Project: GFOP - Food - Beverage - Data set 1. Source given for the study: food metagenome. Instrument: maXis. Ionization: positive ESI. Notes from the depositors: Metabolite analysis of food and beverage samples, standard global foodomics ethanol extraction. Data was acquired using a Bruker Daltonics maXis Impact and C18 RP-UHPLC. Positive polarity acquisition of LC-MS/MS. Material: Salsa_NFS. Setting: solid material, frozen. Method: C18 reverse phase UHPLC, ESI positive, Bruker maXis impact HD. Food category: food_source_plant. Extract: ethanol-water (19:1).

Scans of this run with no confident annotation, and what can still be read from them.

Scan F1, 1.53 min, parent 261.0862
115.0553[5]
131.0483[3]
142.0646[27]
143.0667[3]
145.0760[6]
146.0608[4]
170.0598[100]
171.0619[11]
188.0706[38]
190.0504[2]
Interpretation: Tentatively O=C(O)C1Cc2c([nH]c3ccccc23)C(C(=O)O)N1 (C13H12N2O4, [M+H]+). (p = 0.59).
Peaks: 142.0646 C10H8N+; 145.0760 C9H9N2+; 146.0608 C9H8NO+; 170.0598 C11H8NO+ loss of C2H5NO3; 188.0706 C11H10NO2+ loss of C2H3NO2
Structure candidates for C13H12N2O4 [M+H]+, most likely first: O=C(O)C1Cc2c([nH]c3ccccc23)C(C(=O)O)N1 0.59; not listed 0.41

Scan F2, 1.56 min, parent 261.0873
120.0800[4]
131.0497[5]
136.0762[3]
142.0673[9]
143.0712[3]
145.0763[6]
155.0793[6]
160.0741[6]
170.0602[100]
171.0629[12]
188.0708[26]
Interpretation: Tentatively O=C(O)C1Cc2c([nH]c3ccccc23)C(C(=O)O)N1 (C13H12N2O4, [M+H]+). (p = 0.58).
Peaks: 131.0497 C9H7O+; 145.0763 C9H9N2+; 170.0602 C11H8NO+ loss of C2H5NO3; 188.0708 C11H10NO2+ loss of C2H3NO2
Structure candidates for C13H12N2O4 [M+H]+, most likely first: O=C(O)C1Cc2c([nH]c3ccccc23)C(C(=O)O)N1 0.58; not listed 0.42

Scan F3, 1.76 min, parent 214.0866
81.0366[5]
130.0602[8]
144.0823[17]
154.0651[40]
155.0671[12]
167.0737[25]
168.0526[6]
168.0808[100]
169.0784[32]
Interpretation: Ion C13H12NO2+, likely [M+H]+ of C13H11NO2; structure open. A better scan would help confirm this. (p = 0.78).
Peaks: 154.0651 C11H8N+ loss of C2H4O2; 168.0808 C12H10N+ loss of CH2O2
Structure candidates for C13H11NO2 [M+H]+, most likely first: 5-(1H-indol-3-yl)penta-2,4-dienoic acid, O=C(O)C=CC=Cc1c[nH]c2ccccc12 0.06; 2-(3H-pyrrolo[1,2-a]indol-3-yl)acetic acid, O=C(O)CC1C=Cn2c1cc1ccccc12 0.04; not listed 0.90

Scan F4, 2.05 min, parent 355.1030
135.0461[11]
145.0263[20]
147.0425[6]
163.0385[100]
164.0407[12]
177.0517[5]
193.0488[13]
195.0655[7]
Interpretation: Likely Chlorogenic Acid, O=C(C=Cc1ccc(O)c(O)c1)OC1CC(O)(C(=O)O)CC(O)C1O (C16H18O9, [M+H]+). Likely class: Cinnamic acids and derivatives. (p = 0.85).
Peaks: 163.0385 C9H7O3+ caffeoyl acylium; 193.0488 C10H9O4+; 195.0655 C10H11O4+
Structure candidates for C16H18O9 [M+H]+, most likely first: Chlorogenic Acid, O=C(C=Cc1ccc(O)c(O)c1)OC1CC(O)(C(=O)O)CC(O)C1O 0.85; Cryptochlorogenic acid, O=C(C=Cc1ccc(O)c(O)c1)OC1C(O)CC(O)(C(=O)O)CC1O 0.04; not listed 0.11

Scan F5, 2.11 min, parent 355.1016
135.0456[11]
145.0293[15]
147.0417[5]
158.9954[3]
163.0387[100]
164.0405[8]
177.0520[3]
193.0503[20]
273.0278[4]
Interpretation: Ion formula probably C16H19O9+. This ion alone may not settle the call. (p = 0.67).
Peaks: 163.0387 C9H7O3+

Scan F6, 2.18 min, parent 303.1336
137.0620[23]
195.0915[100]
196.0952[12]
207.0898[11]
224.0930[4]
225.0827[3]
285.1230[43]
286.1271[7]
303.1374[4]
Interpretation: Tentatively Aspergillspin B, OCC(O)C(O)CC(O)c1nccc2c1[nH]c1ccccc12 (C16H18N2O4, [M+H]+). Likely class: Harmala alkaloids. (p = 0.61).
Peaks: 195.0915 C13H11N2+; 285.1230 C16H17N2O3+ loss of H2O
Structure candidates for C16H18N2O4 [M+H]+, most likely first: Aspergillspin B, OCC(O)C(O)CC(O)c1nccc2c1[nH]c1ccccc12 0.61; not listed 0.39

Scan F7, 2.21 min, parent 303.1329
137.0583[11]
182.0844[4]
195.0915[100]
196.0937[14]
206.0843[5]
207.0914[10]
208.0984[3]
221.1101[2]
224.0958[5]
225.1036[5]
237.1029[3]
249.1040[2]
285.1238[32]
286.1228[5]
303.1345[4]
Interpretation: Tentatively Aspergillspin B, OCC(O)C(O)CC(O)c1nccc2c1[nH]c1ccccc12 (C16H18N2O4, [M+H]+). Likely class: Harmala alkaloids. (p = 0.63).
Peaks: 195.0915 C13H11N2+; 207.0914 C14H11N2+ loss of C2H8O4; 285.1238 C16H17N2O3+ loss of H2O; 303.1345 C16H19N2O4+ (precursor)
Structure candidates for C16H18N2O4 [M+H]+, most likely first: Aspergillspin B, OCC(O)C(O)CC(O)c1nccc2c1[nH]c1ccccc12 0.63; not listed 0.37

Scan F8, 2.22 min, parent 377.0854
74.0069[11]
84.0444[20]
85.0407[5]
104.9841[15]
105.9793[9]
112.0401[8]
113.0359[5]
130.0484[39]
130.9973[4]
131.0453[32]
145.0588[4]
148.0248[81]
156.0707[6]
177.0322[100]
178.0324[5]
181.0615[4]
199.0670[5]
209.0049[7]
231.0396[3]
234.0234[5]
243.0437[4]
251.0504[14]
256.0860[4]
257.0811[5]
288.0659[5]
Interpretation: Ion formula probably C16H18NaO9+. A better scan would help confirm this.

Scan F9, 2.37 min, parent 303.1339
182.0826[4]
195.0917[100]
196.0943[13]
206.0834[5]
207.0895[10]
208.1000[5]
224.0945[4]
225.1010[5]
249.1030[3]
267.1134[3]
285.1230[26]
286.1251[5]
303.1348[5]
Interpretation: Tentatively Aspergillspin B, OCC(O)C(O)CC(O)c1nccc2c1[nH]c1ccccc12 (C16H18N2O4, [M+H]+). Likely class: Harmala alkaloids. (p = 0.63).
Peaks: 195.0917 C13H11N2+; 225.1010 C14H13N2O+ loss of C2H6O3; 285.1230 C16H17N2O3+ loss of H2O; 303.1348 C16H19N2O4+ (precursor)
Structure candidates for C16H18N2O4 [M+H]+, most likely first: Aspergillspin B, OCC(O)C(O)CC(O)c1nccc2c1[nH]c1ccccc12 0.63; not listed 0.37

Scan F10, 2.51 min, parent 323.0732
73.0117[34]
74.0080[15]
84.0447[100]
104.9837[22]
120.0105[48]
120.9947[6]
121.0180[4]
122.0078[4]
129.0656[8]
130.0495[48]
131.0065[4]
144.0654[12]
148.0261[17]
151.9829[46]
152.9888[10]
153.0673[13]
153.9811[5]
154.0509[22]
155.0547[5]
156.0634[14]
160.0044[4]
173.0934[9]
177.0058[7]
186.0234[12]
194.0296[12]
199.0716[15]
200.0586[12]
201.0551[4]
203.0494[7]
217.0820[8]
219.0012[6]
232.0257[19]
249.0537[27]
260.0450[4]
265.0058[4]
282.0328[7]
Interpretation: Tentatively gamma-glutamyl-S-allylmercaptocysteine, C=CCSSCC(NC(=O)CCC(N)C(=O)O)C(=O)O (C11H18N2O5S2, [M+H]+). (p = 0.67).
Peaks: 84.0447 C4H6NO+; 120.0105 C3H6NO2S+; 120.9947 C3H5O3S+; 122.0078 C2H4NO5+; 129.0656 C5H9N2O2+; 130.0495 C5H8NO3+; 144.0654 C6H10NO3+; 148.0261 C7H4N2O2+•; 151.9829 C3H6NO2S2+; 153.9811 C2H4NO5S+; 186.0234 C10H6N2S+•; 194.0296 C6H12NO2S2+; 199.0716 C8H11N2O4+; 200.0586 C5H14NO5S+; 249.0537 C8H13N2O5S+ loss of C3H6S
Structure candidates for C11H18N2O5S2 [M+H]+, most likely first: gamma-glutamyl-S-allylmercaptocysteine, C=CCSSCC(NC(=O)CCC(N)C(=O)O)C(=O)O 0.67; not listed 0.33

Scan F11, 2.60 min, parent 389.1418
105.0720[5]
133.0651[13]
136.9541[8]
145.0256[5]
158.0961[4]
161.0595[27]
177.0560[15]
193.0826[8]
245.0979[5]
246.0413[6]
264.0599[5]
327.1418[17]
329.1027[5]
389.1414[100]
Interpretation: Ion C15H26NaO10+, likely [M+Na]+ of C15H26O10; structure open. A better scan would help confirm this. (p = 0.92).
Peaks: 133.0651 C9H9O+; 161.0595 C10H9O2+; 193.0826 C9H14NaO3+; 327.1418 C14H24NaO7+ loss of CH2O3; 389.1414 C15H26NaO10+ (precursor)
Structure candidates for C15H26O10 [M+Na]+, most likely first: CC(C)OC1OC(COC(=O)CC(C)(O)CC(=O)O)C(O)C(O)C1O 0.34; CC(C)OC1OC(CO)C(OC(=O)CC(C)(O)CC(=O)O)C(O)C1O 0.09; not listed 0.57

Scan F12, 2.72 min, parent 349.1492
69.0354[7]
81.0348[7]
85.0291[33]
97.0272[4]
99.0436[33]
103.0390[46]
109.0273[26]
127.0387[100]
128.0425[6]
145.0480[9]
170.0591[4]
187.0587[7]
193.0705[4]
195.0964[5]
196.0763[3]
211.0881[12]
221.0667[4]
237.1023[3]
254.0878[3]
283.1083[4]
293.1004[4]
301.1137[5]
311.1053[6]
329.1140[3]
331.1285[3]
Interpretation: Small ions: 127.0387 C6H7O3+, 103.0390 C4H7O3+, 99.0436 C5H7O2+.

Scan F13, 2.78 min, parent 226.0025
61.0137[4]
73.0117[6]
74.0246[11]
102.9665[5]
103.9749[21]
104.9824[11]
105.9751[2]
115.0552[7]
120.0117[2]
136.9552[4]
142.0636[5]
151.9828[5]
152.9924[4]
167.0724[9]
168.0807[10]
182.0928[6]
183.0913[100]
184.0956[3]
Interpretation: Ion formula probably C6H12NO2S3+. Much of the strong signal is not assigned to this ion.

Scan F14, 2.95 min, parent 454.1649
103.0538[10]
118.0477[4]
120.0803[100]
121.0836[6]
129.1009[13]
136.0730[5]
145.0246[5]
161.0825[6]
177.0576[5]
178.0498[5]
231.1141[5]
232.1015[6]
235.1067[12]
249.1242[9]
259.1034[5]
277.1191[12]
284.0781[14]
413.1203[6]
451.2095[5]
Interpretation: Ion C20H28N3O7S+, likely [M+H]+ of C20H27N3O7S; structure open. (p = 0.79).
Peaks: 103.0538 C8H7+; 120.0803 C8H10N+; 145.0246 C4H5N2O4+; 177.0576 C7H13O3S+; 178.0498 C9H8NO3+; 235.1067 C12H15N2O3+
Structure candidates for C20H27N3O7S [M+H]+, most likely first: C=CC[S+]([O-])CC(NC(=O)C(Cc1ccccc1)NC(=O)CCC(N)C(=O)O)C(=O)O (in silico) 0.16; not listed 0.84

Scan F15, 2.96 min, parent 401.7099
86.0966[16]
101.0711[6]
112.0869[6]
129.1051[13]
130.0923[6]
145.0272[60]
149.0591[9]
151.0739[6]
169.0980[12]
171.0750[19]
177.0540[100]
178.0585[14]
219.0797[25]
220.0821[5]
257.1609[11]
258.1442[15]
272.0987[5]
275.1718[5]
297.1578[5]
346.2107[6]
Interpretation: Small ions: 112.0869 C5H10N3+, 101.0711 C4H9N2O+, 86.0966 C5H12N+. Possible markers: 86.0966 (leucine or isoleucine immonium).

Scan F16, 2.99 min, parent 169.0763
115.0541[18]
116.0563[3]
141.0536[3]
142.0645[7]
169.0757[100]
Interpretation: Tentatively Norharman, c1ccc2c(c1)[nH]c1cnccc12 (C11H8N2, [M+H]+). (p = 0.53).
Peaks: 115.0541 C9H7+ loss of C2H2N2; 142.0645 C10H8N+ loss of HCN; 169.0757 C11H9N2+ (precursor)
Structure candidates for C11H8N2 [M+H]+, most likely first: Norharman, c1ccc2c(c1)[nH]c1cnccc12 0.53; 5-Carboline, c1ccc2c(c1)[nH]c1ccncc12 0.04; not listed 0.43
